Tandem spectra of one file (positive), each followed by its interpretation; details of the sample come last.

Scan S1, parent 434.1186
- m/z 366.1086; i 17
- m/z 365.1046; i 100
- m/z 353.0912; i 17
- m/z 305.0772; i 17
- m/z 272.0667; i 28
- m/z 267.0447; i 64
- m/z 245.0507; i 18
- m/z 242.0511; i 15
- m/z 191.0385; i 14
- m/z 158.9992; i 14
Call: Tentative formulas, best first: C20H24N3O4S2+, score 0.11. Neutral losses: C5H7NO3 to 305.0772, C6H10O5 to 272.0667. Elutes at 0.4 min.

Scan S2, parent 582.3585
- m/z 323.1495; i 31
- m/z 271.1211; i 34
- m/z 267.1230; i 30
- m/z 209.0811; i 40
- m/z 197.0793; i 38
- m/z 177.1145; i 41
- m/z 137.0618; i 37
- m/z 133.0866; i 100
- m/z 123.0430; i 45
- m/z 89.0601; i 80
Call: Fragments with one fitting formula: 89.0601 C4H9O2+. Elutes at 4.4 min.

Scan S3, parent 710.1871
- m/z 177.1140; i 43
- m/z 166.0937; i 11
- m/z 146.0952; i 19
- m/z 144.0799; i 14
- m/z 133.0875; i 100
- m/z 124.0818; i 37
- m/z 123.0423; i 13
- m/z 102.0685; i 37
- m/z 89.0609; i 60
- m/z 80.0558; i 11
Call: Fragments with one fitting formula: 89.0609 C4H9O2+. Elutes at 5.0 min.

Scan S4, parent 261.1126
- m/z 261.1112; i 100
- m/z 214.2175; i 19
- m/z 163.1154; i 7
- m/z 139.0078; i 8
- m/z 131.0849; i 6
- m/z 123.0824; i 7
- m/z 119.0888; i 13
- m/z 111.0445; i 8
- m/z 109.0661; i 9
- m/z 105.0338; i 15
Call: Tentative composition C15H17O4+. Elutes at 5.0 min.

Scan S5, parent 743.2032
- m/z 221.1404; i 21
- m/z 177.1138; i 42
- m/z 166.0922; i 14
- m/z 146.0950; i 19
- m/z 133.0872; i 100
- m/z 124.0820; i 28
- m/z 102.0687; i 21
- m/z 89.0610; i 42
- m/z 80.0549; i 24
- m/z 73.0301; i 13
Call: Fragments with one fitting formula: 89.0610 C4H9O2+, 73.0301 C3H5O2+. Elutes at 5.0 min.

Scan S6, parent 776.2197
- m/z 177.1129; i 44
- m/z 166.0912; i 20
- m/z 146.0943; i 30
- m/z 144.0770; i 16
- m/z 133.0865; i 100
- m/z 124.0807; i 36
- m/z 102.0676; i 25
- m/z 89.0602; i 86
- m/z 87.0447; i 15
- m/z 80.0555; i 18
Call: Fragments with one fitting formula: 89.0602 C4H9O2+, 87.0447 C4H7O2+. Elutes at 5.0 min.

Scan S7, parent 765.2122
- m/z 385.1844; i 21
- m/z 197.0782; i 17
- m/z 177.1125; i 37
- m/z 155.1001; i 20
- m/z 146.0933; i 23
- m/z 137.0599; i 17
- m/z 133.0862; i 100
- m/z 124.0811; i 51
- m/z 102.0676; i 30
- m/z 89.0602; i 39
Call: Fragments with one fitting formula: 89.0602 C4H9O2+. Elutes at 5.0 min.

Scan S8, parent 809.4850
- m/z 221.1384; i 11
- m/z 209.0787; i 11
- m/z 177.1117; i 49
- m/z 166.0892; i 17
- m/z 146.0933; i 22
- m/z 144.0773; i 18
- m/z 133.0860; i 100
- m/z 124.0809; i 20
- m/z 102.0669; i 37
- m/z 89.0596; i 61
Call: Fragments with one fitting formula: 89.0596 C4H9O2+. Elutes at 5.0 min.

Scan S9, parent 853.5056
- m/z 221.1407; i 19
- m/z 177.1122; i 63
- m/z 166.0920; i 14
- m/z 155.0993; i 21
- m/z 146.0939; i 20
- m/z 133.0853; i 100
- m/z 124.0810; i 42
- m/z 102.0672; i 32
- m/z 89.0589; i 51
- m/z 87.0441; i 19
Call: Fragments with one fitting formula: 89.0589 C4H9O2+, 87.0441 C4H7O2+. Elutes at 5.1 min.

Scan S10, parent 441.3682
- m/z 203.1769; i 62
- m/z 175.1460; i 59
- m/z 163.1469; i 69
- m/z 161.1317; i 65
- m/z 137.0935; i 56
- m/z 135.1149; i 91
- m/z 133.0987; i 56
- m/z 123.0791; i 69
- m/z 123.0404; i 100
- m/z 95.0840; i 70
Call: Tentative composition C30H49O2+. A better scan would help confirm this. Much of the strong signal is not assigned to this ion. Elutes at 7.4 min.

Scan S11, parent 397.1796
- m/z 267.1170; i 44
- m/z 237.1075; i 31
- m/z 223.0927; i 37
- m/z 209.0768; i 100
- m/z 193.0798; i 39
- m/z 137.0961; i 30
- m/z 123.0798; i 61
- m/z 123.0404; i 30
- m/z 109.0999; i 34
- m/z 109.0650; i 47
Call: Unassigned. Elutes at 7.4 min.

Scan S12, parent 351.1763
- m/z 351.1741; i 92; id C17H28NaO6+ (precursor)
- m/z 349.1869; i 69
- m/z 293.1365; i 100
- m/z 237.1072; i 30
- m/z 235.0929; i 59; id C11H16NaO4+ (C6H12O2 lost)
- m/z 181.0830; i 36
- m/z 123.1167; i 27; id C9H15+
- m/z 123.0805; i 78
- m/z 123.0419; i 33
- m/z 121.0974; i 32
Call: Tentative composition C17H28NaO6+. A better scan would help confirm this. Estimated probability 0.63. Elutes at 9.6 min.

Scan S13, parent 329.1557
- m/z 255.1194; i 55
- m/z 183.0620; i 53
- m/z 169.0843; i 34
- m/z 137.0952; i 41
- m/z 123.0797; i 100
- m/z 123.0410; i 39
- m/z 121.0991; i 28
- m/z 109.0995; i 40
- m/z 109.0635; i 33
- m/z 97.0645; i 31; id C6H9O+
Call: Tentative composition C14H26NaO7+. This ion alone may not settle the call. Estimated probability 0.65. Elutes at 9.7 min.

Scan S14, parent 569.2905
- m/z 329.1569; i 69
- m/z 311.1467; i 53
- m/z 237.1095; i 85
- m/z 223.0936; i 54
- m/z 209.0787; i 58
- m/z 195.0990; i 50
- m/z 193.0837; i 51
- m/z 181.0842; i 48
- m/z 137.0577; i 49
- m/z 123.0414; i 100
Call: Tentative formulas, best first: C27H46NaO11+, score 0.08. Elutes at 12.9 min.

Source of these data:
MS platform: maXis
Method: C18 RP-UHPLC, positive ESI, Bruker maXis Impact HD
Run type: blank
Project: feeding study
MassIVE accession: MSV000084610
